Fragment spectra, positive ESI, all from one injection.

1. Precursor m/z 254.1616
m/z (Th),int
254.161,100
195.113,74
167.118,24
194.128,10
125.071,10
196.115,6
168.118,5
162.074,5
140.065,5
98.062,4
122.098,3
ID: [M+H]+ of C11H19N5O2; a weak lead is Verpacamide A, NC(N)=NCCCC1NC(=O)C2CCCN2C1=O or something close to it. Class: Carboxylic acids and derivatives. RT 31 s.
Chance of each structure for C11H19N5O2 [M+H]+: 0.58 Verpacamide A, NC(N)=NCCCC1NC(=O)C2CCCN2C1=O; 0.42 none of these
Peaks: 125.071 C6H9N2O+; 167.118 C9H15N2O+; 194.128 C10H16N3O+; 195.113 C10H15N2O2+; 254.161 precursor

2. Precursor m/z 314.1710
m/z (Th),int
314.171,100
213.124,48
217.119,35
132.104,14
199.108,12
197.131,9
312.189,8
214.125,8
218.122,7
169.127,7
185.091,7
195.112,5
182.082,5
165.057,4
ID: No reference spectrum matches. Candidate ion formulas, none certain: C14H24N3O5+, score 0.16. RT 32 s.

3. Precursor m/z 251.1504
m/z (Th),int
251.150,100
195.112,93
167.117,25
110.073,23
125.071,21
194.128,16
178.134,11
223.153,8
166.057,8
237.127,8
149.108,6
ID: Likely formula C12H18N4O2 ([M+H]+, ion C12H19N4O2+). Class: Carboxylic acids and derivatives. RT 36 s.
Chance of each structure for C12H18N4O2 [M+H]+: 0.37 Cyclo(histidyl-leucyl), CC(C)CC1NC(=O)C(Cc2cnc[nH]2)NC1=O; 0.63 none of these
Peaks: 125.071 C6H9N2O+; 149.108 C9H13N2+; 167.117 C9H15N2O+; 178.134 C10H16N3+; 194.128 C10H16N3O+; 195.112 C10H15N2O2+; 223.153 C11H19N4O+; 251.150 precursor

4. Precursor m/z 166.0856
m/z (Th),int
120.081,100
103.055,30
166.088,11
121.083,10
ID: Likely formula C9H11NO2 ([M+H]+, ion C9H12NO2+). RT 45 s.
Chance of each structure for C9H11NO2 [M+H]+: 0.34 Phenylalanine, NC(Cc1ccccc1)C(=O)O; 0.66 none of these
Peaks: 103.055 C8H7+; 120.081 C8H10N+; 166.088 precursor

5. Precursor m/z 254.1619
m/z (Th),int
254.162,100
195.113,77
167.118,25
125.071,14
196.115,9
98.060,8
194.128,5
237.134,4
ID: [M+H]+ of C11H19N5O2; a weak lead is Verpacamide A, NC(N)=NCCCC1NC(=O)C2CCCN2C1=O or something close to it. Class: Carboxylic acids and derivatives. RT 54 s.
Chance of each structure for C11H19N5O2 [M+H]+: 0.58 Verpacamide A, NC(N)=NCCCC1NC(=O)C2CCCN2C1=O; 0.42 none of these
Peaks: 98.060 C5H8NO+; 125.071 C6H9N2O+; 167.118 C9H15N2O+; 194.128 C10H16N3O+; 195.113 C10H15N2O2+; 237.134 C11H17N4O2+; 254.162 precursor

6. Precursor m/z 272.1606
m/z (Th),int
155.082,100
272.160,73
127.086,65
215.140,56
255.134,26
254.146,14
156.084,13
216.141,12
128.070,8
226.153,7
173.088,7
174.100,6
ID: [M+H]+ of C12H21N3O4; a weak lead is Gly-Pro-Val, CC(C)C(NC(=O)C1CCCN1C(=O)CN)C(=O)O or something close to it. RT 70 s.
Chance of each structure for C12H21N3O4 [M+H]+: 0.61 Gly-Pro-Val, CC(C)C(NC(=O)C1CCCN1C(=O)CN)C(=O)O; 0.39 none of these
Peaks: 127.086 C6H11N2O+; 128.070 C6H10NO2+; 155.082 C7H11N2O2+; 226.153 C11H20N3O2+; 255.134 C12H19N2O4+; 272.160 precursor

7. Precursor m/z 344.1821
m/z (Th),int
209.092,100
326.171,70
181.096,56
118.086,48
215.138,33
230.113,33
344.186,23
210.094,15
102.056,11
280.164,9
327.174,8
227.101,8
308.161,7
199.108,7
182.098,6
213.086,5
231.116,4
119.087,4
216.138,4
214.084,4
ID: Best ion formula, uncertain: C15H26N3O6+. The call may need more than this one scan. RT 81 s.
Chance of each structure for C15H25N3O6 [M+H]+: 0.40 Val-Glu-Pro, CC(C)C(N)C(=O)NC(CCC(=O)O)C(=O)N1CCCC1C(=O)O; 0.04 Glu-Val-Pro, CC(C)C(NC(=O)C(N)CCC(=O)O)C(=O)N1CCCC1C(=O)O; 0.56 none of these
Peaks: 102.056 C4H8NO2+; 118.086 C5H12NO2+; 181.096 C9H13N2O2+; 199.108 C9H15N2O3+; 209.092 C10H13N2O3+; 213.086 C9H13N2O4+; 215.138 C10H19N2O3+; 227.101 C10H15N2O4+; 230.113 C9H16N3O4+; 280.164 C14H22N3O3+; 308.161 C15H22N3O4+; 326.171 C15H24N3O5+

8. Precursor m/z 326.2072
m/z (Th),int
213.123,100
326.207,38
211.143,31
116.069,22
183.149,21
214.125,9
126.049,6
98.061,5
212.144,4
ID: [M+H]+ of C16H27N3O4; a weak lead is Ile-Pro-Pro, CCC(C)C(N)C(=O)N1CCCC1C(=O)N1CCCC1C(=O)O or something close to it. Class: Polypeptides. RT 141 s.
Chance of each structure for C16H27N3O4 [M+H]+: 0.29 Ile-Pro-Pro, CCC(C)C(N)C(=O)N1CCCC1C(=O)N1CCCC1C(=O)O; 0.29 Leu-Pro-Pro, CC(C)CC(N)C(=O)N1CCCC1C(=O)N1CCCC1C(=O)O; 0.42 none of these
Peaks: 183.149 C10H19N2O+; 211.143 C11H19N2O2+; 213.123 C10H17N2O3+; 326.207 precursor

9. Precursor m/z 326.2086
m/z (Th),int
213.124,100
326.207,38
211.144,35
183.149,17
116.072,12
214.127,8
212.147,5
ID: [M+H]+ of C16H27N3O4; a weak lead is Ile-Pro-Pro, CCC(C)C(N)C(=O)N1CCCC1C(=O)N1CCCC1C(=O)O or something close to it. Class: Polypeptides. RT 172 s.
Chance of each structure for C16H27N3O4 [M+H]+: 0.29 Ile-Pro-Pro, CCC(C)C(N)C(=O)N1CCCC1C(=O)N1CCCC1C(=O)O; 0.29 Leu-Pro-Pro, CC(C)CC(N)C(=O)N1CCCC1C(=O)N1CCCC1C(=O)O; 0.42 none of these
Peaks: 183.149 C10H19N2O+; 211.144 C11H19N2O2+; 213.124 C10H17N2O3+; 326.207 precursor

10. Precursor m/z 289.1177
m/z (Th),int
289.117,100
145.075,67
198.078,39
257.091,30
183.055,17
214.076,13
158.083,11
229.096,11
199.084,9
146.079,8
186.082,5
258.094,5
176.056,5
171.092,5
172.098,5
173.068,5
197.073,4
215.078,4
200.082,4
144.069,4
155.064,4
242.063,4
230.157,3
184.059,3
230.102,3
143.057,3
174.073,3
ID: Best ion formula, uncertain: C15H17N2O4+. RT 176 s.
Peaks: 145.075 C9H9N2+; 158.083 C10H10N2+•; 171.092 C11H11N2+; 183.055 C11H7N2O+; 198.078 C12H10N2O+•; 199.084 C9H13NO4+•; 229.096 C13H13N2O2+; 257.091 C14H13N2O3+; 289.117 precursor

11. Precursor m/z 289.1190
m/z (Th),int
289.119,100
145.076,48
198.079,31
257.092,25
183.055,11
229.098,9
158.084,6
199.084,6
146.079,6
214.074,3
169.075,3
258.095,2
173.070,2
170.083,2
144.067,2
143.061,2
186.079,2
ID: Best ion formula, uncertain: C15H17N2O4+. RT 183 s.
Peaks: 143.061 C9H7N2+; 145.076 C9H9N2+; 158.084 C10H10N2+•; 169.075 C11H9N2+; 173.070 C10H9N2O+; 183.055 C11H7N2O+; 198.079 C12H10N2O+•; 229.098 C13H13N2O2+; 257.092 C14H13N2O3+; 289.119 precursor

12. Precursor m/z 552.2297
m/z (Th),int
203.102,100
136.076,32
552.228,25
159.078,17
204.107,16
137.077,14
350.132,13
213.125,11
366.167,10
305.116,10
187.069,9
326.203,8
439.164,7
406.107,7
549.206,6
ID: [M+H]+ of C24H33N5O10; a weak lead is CC(NC(=O)C(N)CC(=O)O)C(=O)NC(Cc1ccc(O)cc1)C(=O)N1CCCC1C(=O)NC(CO)C(=O)O or something close to it. Class: Polypeptides. RT 184 s.
Chance of each structure for C24H33N5O10 [M+H]+: 0.53 CC(NC(=O)C(N)CC(=O)O)C(=O)NC(Cc1ccc(O)cc1)C(=O)N1CCCC1C(=O)NC(CO)C(=O)O; 0.47 none of these
Peaks: 136.076 C8H10NO+; 159.078 C9H9N3+•; 203.102 C8H15N2O4+; 213.125 C10H17N2O3+; 366.167 C17H24N3O6+; 552.228 precursor

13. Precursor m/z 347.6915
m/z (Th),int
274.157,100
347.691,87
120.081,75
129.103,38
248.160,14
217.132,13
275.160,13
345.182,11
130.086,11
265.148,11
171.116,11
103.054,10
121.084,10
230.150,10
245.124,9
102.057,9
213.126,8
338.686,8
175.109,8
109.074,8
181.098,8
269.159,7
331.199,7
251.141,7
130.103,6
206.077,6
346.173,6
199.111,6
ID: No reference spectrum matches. No formula scored well. Low-mass fragments fit 129.103 C6H13N2O+, 120.081 C8H10N+, 103.054 C8H7+. Commonly read as 120.081 (phenylalanine immonium), though other structures fit. RT 185 s.

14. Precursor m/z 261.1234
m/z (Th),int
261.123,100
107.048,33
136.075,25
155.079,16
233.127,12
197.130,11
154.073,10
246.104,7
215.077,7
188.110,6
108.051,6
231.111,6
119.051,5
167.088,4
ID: [M+H]+ of C14H16N2O3; probably cyclo(tyrosyl-prolyl), O=C1NC(Cc2ccc(O)cc2)C(=O)N2CCCC12 or a near isomer. Class: Carboxylic acids and derivatives. This scan alone may not settle the call. RT 185 s.
Chance of each structure for C14H16N2O3 [M+H]+: 0.83 cyclo(tyrosyl-prolyl), O=C1NC(Cc2ccc(O)cc2)C(=O)N2CCCC12; 0.17 none of these
Peaks: 107.048 C7H7O+; 136.075 C8H10NO+; 154.073 C7H10N2O2+•; 231.111 C13H15N2O2+; 233.127 C13H17N2O2+; 261.123 precursor

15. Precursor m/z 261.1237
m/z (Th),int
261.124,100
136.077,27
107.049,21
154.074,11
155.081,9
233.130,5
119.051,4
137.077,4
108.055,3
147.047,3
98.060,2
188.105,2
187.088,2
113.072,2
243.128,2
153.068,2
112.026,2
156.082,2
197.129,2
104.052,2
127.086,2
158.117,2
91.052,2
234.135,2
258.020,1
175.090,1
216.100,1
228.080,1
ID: The ion is C14H17N2O3+. This scan alone may not settle the call. RT 188 s.

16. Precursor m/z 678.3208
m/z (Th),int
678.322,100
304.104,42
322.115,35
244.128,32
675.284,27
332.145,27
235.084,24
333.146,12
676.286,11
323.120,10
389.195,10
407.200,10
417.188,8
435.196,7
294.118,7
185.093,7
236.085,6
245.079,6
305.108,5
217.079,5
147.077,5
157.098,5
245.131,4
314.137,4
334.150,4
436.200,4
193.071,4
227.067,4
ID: Best ion formula, uncertain: C29H44N9O10+. This scan alone may not settle the call. RT 188 s.
Peaks: 147.077 C5H11N2O3+; 185.093 C11H11N3+•; 678.322 precursor

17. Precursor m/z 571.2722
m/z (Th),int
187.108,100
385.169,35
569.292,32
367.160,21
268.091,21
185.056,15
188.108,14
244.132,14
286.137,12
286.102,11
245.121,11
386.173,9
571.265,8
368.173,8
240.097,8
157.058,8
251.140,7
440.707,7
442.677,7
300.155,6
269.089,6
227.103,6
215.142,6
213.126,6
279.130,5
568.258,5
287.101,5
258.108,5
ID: Likely formula C24H38N6O10 ([M+H]+, ion C24H39N6O10+). This scan alone may not settle the call. RT 188 s.
Peaks: 187.108 C8H15N2O3+; 215.142 C15H19O+; 240.097 C10H14N3O4+; 244.132 C15H18NO2+; 251.140 C13H19N2O3+; 258.108 C10H16N3O5+; 268.091 C11H14N3O5+; 279.130 C9H19N4O6+; 286.102 C11H16N3O6+; 300.155 C13H22N3O5+

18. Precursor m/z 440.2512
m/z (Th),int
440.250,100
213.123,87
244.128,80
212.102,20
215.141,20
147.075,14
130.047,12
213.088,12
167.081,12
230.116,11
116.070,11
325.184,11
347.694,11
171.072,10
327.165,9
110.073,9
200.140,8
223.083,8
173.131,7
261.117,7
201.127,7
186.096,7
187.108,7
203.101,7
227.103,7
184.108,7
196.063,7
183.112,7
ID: Likely formula C20H33N5O6 ([M+H]+, ion C20H34N5O6+). This scan alone may not settle the call. RT 189 s.
Chance of each structure for C20H33N5O6 [M+H]+: 0.06 CCC(C)C(N)C(=O)N1CCCC1C(=O)NC(CC(N)=O)C(=O)N1CCCC1C(=O)O (in silico); 0.05 CC(C)CC(N)C(=O)N1CCCC1C(=O)NC(CC(N)=O)C(=O)N1CCCC1C(=O)O (in silico); 0.89 none of these
Peaks: 116.070 C5H10NO2+; 167.081 C8H11N2O2+; 183.112 C9H15N2O2+; 184.108 C8H14N3O2+; 187.108 C8H15N2O3+; 200.140 C9H18N3O2+; 201.127 C14H17O+; 203.101 C8H15N2O4+; 212.102 C9H14N3O3+; 213.088 C9H13N2O4+; 213.123 C10H17N2O3+; 215.141 C13H17N3+•; 223.083 C9H11N4O3+; 227.103 C10H15N2O4+; 244.128 C10H18N3O4+; 261.117 C9H17N4O5+; 327.165 C14H23N4O5+; 440.250 precursor

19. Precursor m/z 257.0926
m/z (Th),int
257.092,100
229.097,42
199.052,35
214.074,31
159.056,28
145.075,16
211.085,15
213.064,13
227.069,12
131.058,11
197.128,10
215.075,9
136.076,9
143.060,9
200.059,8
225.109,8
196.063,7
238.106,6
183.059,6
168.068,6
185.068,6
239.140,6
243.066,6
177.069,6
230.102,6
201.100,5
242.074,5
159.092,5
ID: Likely formula C14H12N2O3 ([M+H]+, ion C14H13N2O3+). RT 191 s.
Chance of each structure for C14H12N2O3 [M+H]+: 0.24 9-methoxy-3,8-dimethylimidazo[5,1-a]isoquinoline-7,10-dione, COC1=C(C)C(=O)c2ccn3c(C)ncc3c2C1=O; 0.04 Cc1cc(=O)[nH]c2c1C(=O)C1=C(NC=CC1C)C2=O; 0.04 CN1C(=C2C(=O)CC(=O)C2=O)N(C)c2ccccc21; 0.68 none of these
Peaks: 136.076 C8H10NO+; 143.060 C9H7N2+; 145.075 C9H9N2+; 159.056 C9H7N2O+; 159.092 C10H11N2+; 168.068 C11H8N2+•; 196.063 C12H8N2O+•; 200.059 C11H8N2O2+•; 211.085 C13H11N2O+; 213.064 C12H9N2O2+; 214.074 C12H10N2O2+•; 229.097 C13H13N2O2+; 257.092 precursor

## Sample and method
The study covers: Pseudomonas, Stenotrophomonas, Achromobacter
Instrument: maXis
Material: bacterial culture
Health: cystic fibrosis lung isolate
Title: MicrobialIsolates CFlungs
